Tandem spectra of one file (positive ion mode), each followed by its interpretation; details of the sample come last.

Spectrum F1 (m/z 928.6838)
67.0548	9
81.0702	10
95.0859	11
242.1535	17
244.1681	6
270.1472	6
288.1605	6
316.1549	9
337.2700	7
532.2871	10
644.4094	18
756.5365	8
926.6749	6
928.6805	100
By mass alone: 95.0859 C7H11+, 81.0702 C6H9+, 67.0548 C5H7+. Formula: undetermined. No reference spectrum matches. Retention time: 3.5 min.

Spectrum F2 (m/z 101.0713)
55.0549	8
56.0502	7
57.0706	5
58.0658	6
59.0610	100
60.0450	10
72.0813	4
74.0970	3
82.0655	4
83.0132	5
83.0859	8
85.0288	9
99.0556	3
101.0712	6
C4H9N2O+; most likely C4H8N2O as [M+H]+. No structure assigned. Likely class: Carboxylic acids and derivatives. Estimated probability 0.89. Retention time: 3.5 min.
Peak assignments: 101.0712 C4H9N2O+ precursor; 60.0450 C2H6NO+ (C2H3N lost); 59.0610 C2H7N2+ (C2H2O lost); 58.0658 C3H8N+ (HNCO lost); 56.0502 C3H6N+ (CH3NO lost)
Structure candidates for C4H8N2O [M+H]+, most likely first: CC(=O)N(C)C=N (in silico): 0.20; none of these: 0.80

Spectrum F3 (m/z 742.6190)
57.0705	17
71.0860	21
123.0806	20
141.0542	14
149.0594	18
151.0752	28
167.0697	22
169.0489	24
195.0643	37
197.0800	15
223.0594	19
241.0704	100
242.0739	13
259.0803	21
By mass alone: 123.0806 C8H11O+, 71.0860 C5H11+, 57.0705 C4H9+. Formula: undetermined. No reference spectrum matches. Retention time: 3.5 min.

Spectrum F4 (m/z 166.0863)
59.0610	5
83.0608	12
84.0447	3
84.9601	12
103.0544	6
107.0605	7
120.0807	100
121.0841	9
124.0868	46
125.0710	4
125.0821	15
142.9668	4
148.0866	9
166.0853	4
Likely Phenylalanine, NC(Cc1ccccc1)C(=O)O (C9H11NO2, [M+H]+). Likely class: Carboxylic acids and derivatives. Estimated probability 0.88. Retention time: 3.6 min.
Peak assignments: 166.0853 C9H12NO2+ precursor; 120.0807 C8H10N+ phenylalanine immonium; 103.0544 C8H7+ (CH5NO2 lost)
Structure candidates for C9H11NO2 [M+H]+, most likely first: Phenylalanine, NC(Cc1ccccc1)C(=O)O: 0.88; none of these: 0.12

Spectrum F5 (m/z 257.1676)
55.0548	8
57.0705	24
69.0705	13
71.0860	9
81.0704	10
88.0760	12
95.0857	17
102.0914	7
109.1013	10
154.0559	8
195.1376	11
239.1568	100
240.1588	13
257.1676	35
Precursor loses H2O to 239.1568. Candidate ion formulas, none certain: C13H25N2OS+ 0.88. If right, neutral C13H24N2OS, [M+H]+. Assuming C13H25N2OS+: assigned ions: 239.1568 C13H23N2S+, 109.1013 C8H13+, 102.0914 C5H12NO+, 95.0857 C7H11+, 88.0760 C4H10NO+, 81.0704 C6H9+, 71.0860 C5H11+, 69.0705 C5H9+, 57.0705 C4H9+, 55.0548 C4H7+. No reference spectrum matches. Retention time: 3.6 min.

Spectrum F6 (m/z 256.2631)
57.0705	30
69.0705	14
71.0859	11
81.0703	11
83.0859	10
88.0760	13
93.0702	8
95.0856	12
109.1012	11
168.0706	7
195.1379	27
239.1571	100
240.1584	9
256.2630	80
The ion is C16H34NO+. Retention time: 3.6 min.

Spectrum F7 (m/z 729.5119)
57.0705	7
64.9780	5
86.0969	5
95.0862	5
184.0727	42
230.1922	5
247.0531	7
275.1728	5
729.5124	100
By mass alone: 95.0862 C7H11+, 86.0969 C5H12N+, 57.0705 C4H9+. Formula: undetermined. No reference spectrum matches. Retention time: 3.6 min.

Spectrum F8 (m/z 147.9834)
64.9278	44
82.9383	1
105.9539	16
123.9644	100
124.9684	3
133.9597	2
Likely inorganic or metal-containing ion. Estimated probability 0.80. Retention time: 3.6 min.

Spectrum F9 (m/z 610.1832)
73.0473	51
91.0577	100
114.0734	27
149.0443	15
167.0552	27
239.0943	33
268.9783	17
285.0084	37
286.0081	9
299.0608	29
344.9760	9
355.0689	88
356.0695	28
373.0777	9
Likely siloxane background ion. Estimated probability 0.95. Retention time: 3.6 min.

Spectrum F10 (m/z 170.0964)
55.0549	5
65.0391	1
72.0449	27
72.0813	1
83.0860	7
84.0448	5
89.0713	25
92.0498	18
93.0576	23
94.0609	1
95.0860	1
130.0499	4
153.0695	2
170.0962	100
The ion is C12H12N+. Retention time: 3.6 min.

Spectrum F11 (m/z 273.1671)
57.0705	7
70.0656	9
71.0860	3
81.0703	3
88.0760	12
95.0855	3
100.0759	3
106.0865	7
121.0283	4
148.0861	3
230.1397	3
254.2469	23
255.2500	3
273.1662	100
By mass alone: 106.0865 C4H12NO2+, 100.0759 C5H10NO+, 95.0855 C7H11+, 88.0760 C4H10NO+, 81.0703 C6H9+, 71.0860 C5H11+, 70.0656 C4H8N+, 57.0705 C4H9+. Possible markers: 70.0656 (proline immonium). Formula: undetermined. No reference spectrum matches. Retention time: 3.6 min.

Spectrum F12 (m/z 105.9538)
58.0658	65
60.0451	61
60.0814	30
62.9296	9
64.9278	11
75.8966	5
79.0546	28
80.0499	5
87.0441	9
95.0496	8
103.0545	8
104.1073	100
Formula: undetermined. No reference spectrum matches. Retention time: 3.6 min.

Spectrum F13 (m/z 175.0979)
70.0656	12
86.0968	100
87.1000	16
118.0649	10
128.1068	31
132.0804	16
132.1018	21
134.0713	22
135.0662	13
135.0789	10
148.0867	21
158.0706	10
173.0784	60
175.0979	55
Ion formula probably C9H11N4+. A better scan would help confirm this. Retention time: 3.6 min.

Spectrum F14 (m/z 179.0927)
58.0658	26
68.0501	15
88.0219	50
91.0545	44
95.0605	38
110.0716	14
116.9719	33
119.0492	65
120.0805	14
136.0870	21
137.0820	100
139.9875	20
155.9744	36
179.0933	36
Ion formula probably C8H11N4O+. Estimated probability 0.76. Retention time: 3.6 min.
Peak assignments: 179.0933 C8H11N4O+ precursor; 137.0820 C6H9N4+ (C2H2O lost); 136.0870 C7H10N3+ (HNCO lost); 110.0716 C5H8N3+ (C3H3NO lost); 95.0605 C5H7N2+ (C3H4N2O lost); 68.0501 C4H6N+; 58.0658 C3H8N+

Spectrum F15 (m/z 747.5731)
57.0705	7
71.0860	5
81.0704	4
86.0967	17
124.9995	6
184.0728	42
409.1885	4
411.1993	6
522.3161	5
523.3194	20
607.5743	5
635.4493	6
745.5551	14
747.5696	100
By mass alone: 86.0967 C5H12N+, 81.0704 C6H9+, 71.0860 C5H11+, 57.0705 C4H9+. Formula: undetermined. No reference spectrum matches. Retention time: 3.6 min.

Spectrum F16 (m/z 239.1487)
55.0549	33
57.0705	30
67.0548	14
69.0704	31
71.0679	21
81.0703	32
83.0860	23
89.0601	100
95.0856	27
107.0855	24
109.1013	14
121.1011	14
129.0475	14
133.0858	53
Ion formula probably C10H23O6+. Estimated probability 0.79. Retention time: 3.6 min.
Peak assignments: 133.0858 C6H13O3+; 121.1011 C9H13+; 109.1013 C8H13+; 107.0855 C8H11+; 95.0856 C7H11+; 89.0601 C4H9O2+; 83.0860 C6H11+; 81.0703 C6H9+; 69.0704 C5H9+; 67.0548 C5H7+; 57.0705 C4H9+; 55.0549 C4H7+

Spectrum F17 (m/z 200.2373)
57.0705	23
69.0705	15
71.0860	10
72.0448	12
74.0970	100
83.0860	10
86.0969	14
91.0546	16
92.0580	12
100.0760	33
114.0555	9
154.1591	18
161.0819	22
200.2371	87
Ion formula probably C13H30N+. Estimated probability 0.81. Retention time: 3.6 min.
Peak assignments: 200.2371 C13H30N+ precursor; 86.0969 C5H12N+; 83.0860 C6H11+; 74.0970 C4H12N+; 71.0860 C5H11+; 69.0705 C5H9+; 57.0705 C4H9+

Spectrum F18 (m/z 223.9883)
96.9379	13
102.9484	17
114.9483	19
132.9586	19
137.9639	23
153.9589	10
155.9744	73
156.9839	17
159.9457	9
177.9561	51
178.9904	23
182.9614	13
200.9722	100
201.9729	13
Likely inorganic or metal-containing ion. Estimated probability 0.80. Retention time: 3.6 min.

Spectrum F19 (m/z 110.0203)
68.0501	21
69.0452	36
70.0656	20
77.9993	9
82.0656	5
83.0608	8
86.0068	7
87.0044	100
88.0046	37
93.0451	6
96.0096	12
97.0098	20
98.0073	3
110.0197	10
Formula: undetermined. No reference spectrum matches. Retention time: 3.6 min.

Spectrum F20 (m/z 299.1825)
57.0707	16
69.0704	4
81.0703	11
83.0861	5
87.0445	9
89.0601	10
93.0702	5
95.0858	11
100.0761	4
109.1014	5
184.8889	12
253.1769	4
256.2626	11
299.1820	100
C14H28NaO5+; most likely C14H28O5 as [M+Na]+. No structure assigned. Estimated probability 0.80. Retention time: 3.7 min.
Peak assignments: 299.1820 C14H28NaO5+ precursor; 253.1769 C13H26NaO3+ (CH2O2 lost); 109.1014 C8H13+; 95.0858 C7H11+; 93.0702 C7H9+; 89.0601 C4H9O2+; 87.0445 C4H7O2+; 83.0861 C6H11+; 81.0703 C6H9+; 69.0704 C5H9+; 57.0707 C4H9+
Structure candidates for C14H28O5 [M+Na]+, most likely first: 2,3,14-trihydroxytetradecanoic acid, O=C(O)C(O)C(O)CCCCCCCCCCCO: 0.10; none of these: 0.90

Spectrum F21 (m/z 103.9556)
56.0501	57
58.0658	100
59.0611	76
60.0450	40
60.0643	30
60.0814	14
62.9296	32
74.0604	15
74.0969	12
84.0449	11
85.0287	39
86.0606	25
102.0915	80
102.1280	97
Formula: undetermined. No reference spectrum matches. Retention time: 3.7 min.

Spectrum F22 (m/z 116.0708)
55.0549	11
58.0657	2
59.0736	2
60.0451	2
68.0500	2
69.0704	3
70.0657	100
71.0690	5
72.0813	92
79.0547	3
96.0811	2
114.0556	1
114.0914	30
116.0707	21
Tentatively Proline, O=C(O)C1CCCN1 (C5H9NO2, [M+H]+). Likely class: Carboxylic acids and derivatives. Estimated probability 0.67. Retention time: 3.7 min.
Peak assignments: 116.0707 C5H10NO2+ precursor; 72.0813 C4H10N+ (CO2 lost); 70.0657 C4H8N+ (CH2O2 lost); 55.0549 C4H7+ (CH3NO2 lost)
Structure candidates for C5H9NO2 [M+H]+, most likely first: Proline, O=C(O)C1CCCN1: 0.67; 2-imino-3-methylbutanoic acid, CC(C)C(=N)C(=O)O: 0.04; 2-(prop-1-enylamino)acetic acid, CC=CNCC(=O)O: 0.03; none of these: 0.26

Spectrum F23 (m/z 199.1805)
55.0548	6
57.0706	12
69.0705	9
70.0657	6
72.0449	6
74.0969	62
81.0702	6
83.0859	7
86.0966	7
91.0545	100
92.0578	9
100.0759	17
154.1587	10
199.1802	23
Ion formula probably C11H23N2O+. The call may need more than this one scan. Estimated probability 0.84. Retention time: 3.7 min.
Peak assignments: 199.1802 C11H23N2O+ precursor; 154.1587 C10H20N+ (CH3NO lost); 100.0759 C5H10NO+ (C6H13N lost); 91.0545 C7H7+; 86.0966 C5H12N+; 83.0859 C6H11+; 81.0702 C6H9+; 74.0969 C4H12N+; 72.0449 C3H6NO+; 70.0657 C4H8N+; 69.0705 C5H9+; 57.0706 C4H9+; 55.0548 C4H7+
Structure candidates for C11H22N2O [M+H]+, most likely first: 3-cyclohexyl-1,1-diethylurea, CCN(CC)C(=O)NC1CCCCC1: 0.14; none of these: 0.86

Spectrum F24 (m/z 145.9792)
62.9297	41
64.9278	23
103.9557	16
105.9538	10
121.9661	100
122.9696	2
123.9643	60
Likely inorganic or metal-containing ion. Estimated probability 0.80. Retention time: 3.7 min.

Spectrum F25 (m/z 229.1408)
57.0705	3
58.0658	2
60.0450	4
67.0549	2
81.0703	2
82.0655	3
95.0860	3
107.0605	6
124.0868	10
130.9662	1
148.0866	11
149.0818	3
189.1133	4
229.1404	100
Ion formula probably C10H22NaO4+. Another ion of the same compound would help confirm this. Estimated probability 0.70. Retention time: 3.7 min.
Peak assignments: 229.1404 C10H22NaO4+ precursor; 95.0860 C7H11+; 81.0703 C6H9+; 67.0549 C5H7+; 57.0705 C4H9+

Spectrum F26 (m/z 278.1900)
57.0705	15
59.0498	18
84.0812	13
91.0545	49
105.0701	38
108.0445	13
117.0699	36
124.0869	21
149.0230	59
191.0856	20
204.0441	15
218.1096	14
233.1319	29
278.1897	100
The ion is C20H24N+. Likely class: Dibenzocycloheptenes. Estimated probability 1.00. Retention time: 3.7 min.
Peak assignments: 278.1897 C20H24N+ precursor; 233.1319 C18H17+ (C2H7N lost); 218.1096 C17H14+•; 191.0856 C15H11+ (C5H13N lost); 117.0699 C9H9+; 105.0701 C8H9+; 91.0545 C7H7+; 84.0812 C5H10N+; 57.0705 C4H9+

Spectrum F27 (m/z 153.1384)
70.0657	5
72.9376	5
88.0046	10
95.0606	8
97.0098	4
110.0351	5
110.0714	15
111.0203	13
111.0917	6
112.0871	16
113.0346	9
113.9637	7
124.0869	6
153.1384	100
Ion formula probably C9H17N2+. A better scan would help confirm this. Retention time: 3.7 min.

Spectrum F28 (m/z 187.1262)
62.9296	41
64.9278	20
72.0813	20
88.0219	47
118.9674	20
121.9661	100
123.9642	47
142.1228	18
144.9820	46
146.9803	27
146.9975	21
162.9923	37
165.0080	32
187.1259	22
Ion formula probably C9H19N2S+. The call may need more than this one scan. Much of the strong signal is not assigned to this ion. Retention time: 3.7 min.

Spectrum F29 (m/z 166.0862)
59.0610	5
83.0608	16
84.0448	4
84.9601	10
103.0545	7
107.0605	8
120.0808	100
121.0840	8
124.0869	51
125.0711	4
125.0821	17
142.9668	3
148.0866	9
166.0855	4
Likely Phenylalanine, NC(Cc1ccccc1)C(=O)O (C9H11NO2, [M+H]+). Likely class: Carboxylic acids and derivatives. Estimated probability 0.88. Retention time: 3.7 min.
Peak assignments: 166.0855 C9H12NO2+ precursor; 120.0808 C8H10N+ phenylalanine immonium; 103.0545 C8H7+ (CH5NO2 lost); 84.0448 C4H6NO+ (C5H6O lost)
Structure candidates for C9H11NO2 [M+H]+, most likely first: Phenylalanine, NC(Cc1ccccc1)C(=O)O: 0.88; none of these: 0.12

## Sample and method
Acquired on: Q Exactive Plus
Sample: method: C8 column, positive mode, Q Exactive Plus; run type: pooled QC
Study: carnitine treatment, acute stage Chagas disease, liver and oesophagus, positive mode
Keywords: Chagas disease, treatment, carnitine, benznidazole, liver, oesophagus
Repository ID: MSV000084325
